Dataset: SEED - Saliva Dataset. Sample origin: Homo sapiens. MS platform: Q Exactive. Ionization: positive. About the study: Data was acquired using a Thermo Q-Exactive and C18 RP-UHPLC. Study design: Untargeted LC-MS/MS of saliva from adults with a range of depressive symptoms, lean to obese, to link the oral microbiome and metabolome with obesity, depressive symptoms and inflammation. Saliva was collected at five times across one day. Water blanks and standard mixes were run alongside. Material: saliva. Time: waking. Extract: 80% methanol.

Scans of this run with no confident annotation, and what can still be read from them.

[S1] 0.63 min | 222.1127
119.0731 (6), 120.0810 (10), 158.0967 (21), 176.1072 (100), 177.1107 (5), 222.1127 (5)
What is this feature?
[M+H]+ of C12H15NO3; best candidate, uncertain: 2-(2-oxopropylamino)-3-phenylpropanoic acid, CC(=O)CNC(Cc1ccccc1)C(=O)O.
Peak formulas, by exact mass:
120.0810 = C8H10N+
158.0967 = C11H12N+ (CH2O2 + H2O lost)
176.1072 = C11H14NO+ (CH2O2 lost)
222.1127 = precursor
Candidates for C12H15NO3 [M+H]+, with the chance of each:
0.55 2-(2-oxopropylamino)-3-phenylpropanoic acid, CC(=O)CNC(Cc1ccccc1)C(=O)O
0.45 none of these

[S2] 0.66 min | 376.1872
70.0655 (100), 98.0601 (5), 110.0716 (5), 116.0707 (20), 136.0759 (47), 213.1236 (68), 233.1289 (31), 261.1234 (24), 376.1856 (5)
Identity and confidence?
[M+H]+ of C19H25N3O5; probably Tyr-Pro-Pro, NC(Cc1ccc(O)cc1)C(=O)N1CCCC1C(=O)N1CCCC1C(=O)O or a near isomer. Class: Polypeptides.
Peak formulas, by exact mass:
70.0655 = C4H8N+
98.0601 = C5H8NO+
110.0716 = C5H8N3+
116.0707 = C5H10NO2+
136.0759 = C8H10NO+
213.1236 = C10H17N2O3+
233.1289 = C13H17N2O2+
261.1234 = C14H17N2O3+
376.1856 = precursor
Candidates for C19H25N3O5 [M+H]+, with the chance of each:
0.75 Tyr-Pro-Pro, NC(Cc1ccc(O)cc1)C(=O)N1CCCC1C(=O)N1CCCC1C(=O)O
0.25 none of these

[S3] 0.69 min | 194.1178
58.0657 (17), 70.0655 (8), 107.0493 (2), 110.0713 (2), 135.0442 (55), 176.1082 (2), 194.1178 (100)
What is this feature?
[M]+ of C11H16NO2; best candidate, uncertain: (4-carboxyphenyl)methyl-trimethylazanium, C[N+](C)(C)Cc1ccc(C(=O)O)cc1.
Peak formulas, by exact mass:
58.0657 = C3H8N+
70.0655 = C4H8N+
107.0493 = C7H7O+ (C4H9NO lost)
135.0442 = C8H7O2+ (C3H9N lost)
194.1178 = precursor
Candidates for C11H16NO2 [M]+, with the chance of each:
0.56 (4-carboxyphenyl)methyl-trimethylazanium, C[N+](C)(C)Cc1ccc(C(=O)O)cc1
0.06 (3-carboxyphenyl)methyl-trimethylazanium, C[N+](C)(C)Cc1cccc(C(=O)O)c1
0.38 none of these

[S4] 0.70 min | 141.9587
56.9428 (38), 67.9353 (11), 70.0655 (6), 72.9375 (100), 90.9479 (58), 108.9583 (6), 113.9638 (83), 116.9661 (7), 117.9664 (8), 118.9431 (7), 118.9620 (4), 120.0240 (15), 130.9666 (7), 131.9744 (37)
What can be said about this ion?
Reads as inorganic or metal-containing ion.

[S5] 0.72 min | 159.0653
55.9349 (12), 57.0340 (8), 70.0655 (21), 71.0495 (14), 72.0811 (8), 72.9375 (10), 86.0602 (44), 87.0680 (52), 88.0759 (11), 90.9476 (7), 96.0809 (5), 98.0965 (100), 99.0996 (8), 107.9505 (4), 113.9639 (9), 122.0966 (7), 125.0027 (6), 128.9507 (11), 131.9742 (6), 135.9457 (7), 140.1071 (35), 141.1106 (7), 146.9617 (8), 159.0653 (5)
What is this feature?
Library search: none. No confident formula. Small ions: 96.0809 C6H10N+, 86.0602 C4H8NO+, 71.0495 C4H7O+, 57.0340 C3H5O+.

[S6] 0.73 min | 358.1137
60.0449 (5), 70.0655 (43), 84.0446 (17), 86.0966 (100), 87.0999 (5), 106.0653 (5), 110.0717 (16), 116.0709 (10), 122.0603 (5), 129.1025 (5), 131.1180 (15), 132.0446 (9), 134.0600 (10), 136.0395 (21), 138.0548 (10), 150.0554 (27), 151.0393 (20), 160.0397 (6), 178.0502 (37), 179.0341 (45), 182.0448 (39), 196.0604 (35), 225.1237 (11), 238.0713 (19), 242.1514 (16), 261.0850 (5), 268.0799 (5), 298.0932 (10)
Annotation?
Composition C15H20NO9+; not identified further. A better scan would help confirm this.
Peak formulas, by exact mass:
60.0449 = C2H6NO+
70.0655 = C4H8N+
84.0446 = C4H6NO+
86.0966 = C5H12N+
106.0653 = C7H8N+
116.0709 = C5H10NO2+
122.0603 = C7H8NO+
132.0446 = C8H6NO+
134.0600 = C8H8NO+
136.0395 = C7H6NO2+
138.0548 = C7H8NO2+
150.0554 = C8H8NO2+
151.0393 = C8H7O3+
160.0397 = C9H6NO2+
178.0502 = C9H8NO3+
179.0341 = C9H7O4+
182.0448 = C8H8NO4+
196.0604 = C9H10NO4+
238.0713 = C11H12NO5+
298.0932 = C13H16NO7+ (C2H4O2 lost)

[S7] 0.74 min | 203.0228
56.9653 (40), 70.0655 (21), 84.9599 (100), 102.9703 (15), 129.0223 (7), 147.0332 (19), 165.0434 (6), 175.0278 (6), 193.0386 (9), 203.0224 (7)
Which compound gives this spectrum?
Reads as calcium adduct ion (CaC6H11O5+).

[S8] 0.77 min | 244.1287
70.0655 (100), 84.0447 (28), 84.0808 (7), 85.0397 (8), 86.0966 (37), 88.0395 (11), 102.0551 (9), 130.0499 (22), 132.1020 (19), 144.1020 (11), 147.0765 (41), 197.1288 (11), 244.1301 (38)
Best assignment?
[M+H]+ of C10H17N3O4; probably Pro-Gln, NC(=O)CCC(NC(=O)C1CCCN1)C(=O)O or a near isomer. Class: Carboxylic acids and derivatives.
Peak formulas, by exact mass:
70.0655 = C4H8N+
84.0447 = C4H6NO+
84.0808 = C5H10N+
85.0397 = C3H5N2O+
86.0966 = C5H12N+
88.0395 = C3H6NO2+
102.0551 = C4H8NO2+
130.0499 = C5H8NO3+
132.1020 = C6H14NO2+
144.1020 = C7H14NO2+
147.0765 = C5H11N2O3+ (C5H7NO lost)
244.1301 = precursor
Candidates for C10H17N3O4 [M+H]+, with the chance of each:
0.78 Pro-Gln, NC(=O)CCC(NC(=O)C1CCCN1)C(=O)O
0.22 none of these

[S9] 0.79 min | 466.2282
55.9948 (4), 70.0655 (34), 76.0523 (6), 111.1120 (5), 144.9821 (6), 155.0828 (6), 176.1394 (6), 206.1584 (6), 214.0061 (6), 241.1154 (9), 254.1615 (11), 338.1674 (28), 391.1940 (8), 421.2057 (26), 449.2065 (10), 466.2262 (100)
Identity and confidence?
Tentative composition C19H33N5NaO7+. Another ion of the same compound would help confirm this.
Peak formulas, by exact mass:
70.0655 = C4H8N+
176.1394 = C7H18N3O2+
254.1615 = C11H20N5O2+
338.1674 = C11H24N5O7+
421.2057 = C18H30N4NaO6+ (CH3NO lost)
466.2262 = precursor

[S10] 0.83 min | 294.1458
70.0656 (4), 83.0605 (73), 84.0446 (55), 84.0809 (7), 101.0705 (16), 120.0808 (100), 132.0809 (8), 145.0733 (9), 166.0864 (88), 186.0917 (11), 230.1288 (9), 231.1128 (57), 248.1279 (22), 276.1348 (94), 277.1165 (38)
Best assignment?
Tentatively Gln-Phe, NC(=O)CCC(N)C(=O)NC(Cc1ccccc1)C(=O)O or a related isomer (C14H19N3O4, [M+H]+).
Peak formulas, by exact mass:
70.0656 = C4H8N+
83.0605 = C4H7N2+
84.0446 = C4H6NO+
84.0809 = C5H10N+
101.0705 = C4H9N2O+
120.0808 = C8H10N+
132.0809 = C9H10N+
166.0864 = C9H12NO2+
186.0917 = C12H12NO+
230.1288 = C13H16N3O+ (CH2O2 + H2O lost)
231.1128 = C13H15N2O2+ (CH5NO2 lost)
276.1348 = C14H18N3O3+ (H2O lost)
Candidates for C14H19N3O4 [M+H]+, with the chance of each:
0.69 Gln-Phe, NC(=O)CCC(N)C(=O)NC(Cc1ccccc1)C(=O)O
0.31 none of these

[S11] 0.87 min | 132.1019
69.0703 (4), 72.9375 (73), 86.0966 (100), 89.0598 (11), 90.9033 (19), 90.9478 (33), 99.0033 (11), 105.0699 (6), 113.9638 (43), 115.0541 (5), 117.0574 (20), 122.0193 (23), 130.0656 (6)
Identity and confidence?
C6H14NO2+; most likely C6H13NO2 as [M+H]+. No structure assigned.

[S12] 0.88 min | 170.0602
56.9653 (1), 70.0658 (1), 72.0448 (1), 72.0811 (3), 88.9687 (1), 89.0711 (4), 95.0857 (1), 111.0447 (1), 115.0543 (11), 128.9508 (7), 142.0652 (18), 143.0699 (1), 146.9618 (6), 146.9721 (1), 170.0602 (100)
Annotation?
[M+H-H2O]+ of C11H9NO2; best candidate, uncertain: Indoleacrylic acid, O=C(O)C=Cc1c[nH]c2ccccc12.
Peak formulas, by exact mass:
115.0543 = C9H7+ (C2HNO lost)
142.0652 = C10H8N+ (CO lost)
170.0602 = precursor
Candidates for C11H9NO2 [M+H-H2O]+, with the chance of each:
0.51 Indoleacrylic acid, O=C(O)C=Cc1c[nH]c2ccccc12
0.08 3-amino-2-naphthoic acid, Nc1cc2ccccc2cc1C(=O)O
0.41 none of these

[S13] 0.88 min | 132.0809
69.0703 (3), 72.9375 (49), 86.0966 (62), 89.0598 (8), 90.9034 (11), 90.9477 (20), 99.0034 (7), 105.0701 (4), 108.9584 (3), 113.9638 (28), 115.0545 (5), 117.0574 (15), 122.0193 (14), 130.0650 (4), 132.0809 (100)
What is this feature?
Tentative composition C9H10N+. Some main peaks are unassigned, so the spectrum may be mixed.

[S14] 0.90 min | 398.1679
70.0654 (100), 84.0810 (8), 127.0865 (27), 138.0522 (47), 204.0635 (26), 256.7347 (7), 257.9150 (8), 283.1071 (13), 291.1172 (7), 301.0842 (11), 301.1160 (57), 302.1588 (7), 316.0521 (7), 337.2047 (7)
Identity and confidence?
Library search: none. No confident formula. Small ions: 127.0865 C6H11N2O+, 84.0810 C5H10N+, 70.0654 C4H8N+.

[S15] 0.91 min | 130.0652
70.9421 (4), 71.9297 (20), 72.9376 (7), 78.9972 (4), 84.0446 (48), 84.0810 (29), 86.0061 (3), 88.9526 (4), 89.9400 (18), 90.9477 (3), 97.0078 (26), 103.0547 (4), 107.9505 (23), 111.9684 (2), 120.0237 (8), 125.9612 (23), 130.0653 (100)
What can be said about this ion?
Tentative composition C9H8N+. A better scan would help confirm this. Some main peaks are unassigned, so the spectrum may be mixed.

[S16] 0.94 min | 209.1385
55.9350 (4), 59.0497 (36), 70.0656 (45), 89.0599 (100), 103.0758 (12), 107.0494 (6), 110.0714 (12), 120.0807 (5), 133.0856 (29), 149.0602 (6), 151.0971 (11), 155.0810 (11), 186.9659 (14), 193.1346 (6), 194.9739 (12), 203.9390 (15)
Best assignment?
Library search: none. No confident formula. Small ions: 110.0714 C5H8N3+, 103.0758 C5H11O2+, 89.0599 C4H9O2+, 70.0656 C4H8N+, 59.0497 C3H7O+.

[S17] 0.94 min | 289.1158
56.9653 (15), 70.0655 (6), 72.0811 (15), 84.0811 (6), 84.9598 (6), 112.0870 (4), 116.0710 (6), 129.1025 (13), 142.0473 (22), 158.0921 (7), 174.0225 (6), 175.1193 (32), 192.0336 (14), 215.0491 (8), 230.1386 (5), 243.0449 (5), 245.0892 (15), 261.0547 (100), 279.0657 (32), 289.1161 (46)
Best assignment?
Composition C13H18N2NaO4+; not identified further. A better scan would help confirm this.

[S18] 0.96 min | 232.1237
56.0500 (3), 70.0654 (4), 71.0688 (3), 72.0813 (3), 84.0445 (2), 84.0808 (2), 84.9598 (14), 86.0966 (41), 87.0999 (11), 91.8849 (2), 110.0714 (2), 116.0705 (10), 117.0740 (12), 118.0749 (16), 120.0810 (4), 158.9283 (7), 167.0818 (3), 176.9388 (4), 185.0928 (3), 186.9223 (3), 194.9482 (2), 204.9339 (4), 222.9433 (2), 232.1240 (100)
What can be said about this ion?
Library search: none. No confident formula. Small ions: 110.0714 C5H8N3+.

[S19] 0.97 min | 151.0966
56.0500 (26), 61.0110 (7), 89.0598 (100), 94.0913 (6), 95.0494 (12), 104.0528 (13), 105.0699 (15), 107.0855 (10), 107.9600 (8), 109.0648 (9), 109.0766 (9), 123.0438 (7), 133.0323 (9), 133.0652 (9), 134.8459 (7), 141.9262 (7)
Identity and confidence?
C6H15O4+; most likely C6H14O4 as [M+H]+. No structure assigned.
Peak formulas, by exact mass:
89.0598 = C4H9O2+ (C2H6O2 lost)
Candidates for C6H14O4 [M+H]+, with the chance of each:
0.19 Triethylene glycol, OCCOCCOCCO
0.81 none of these
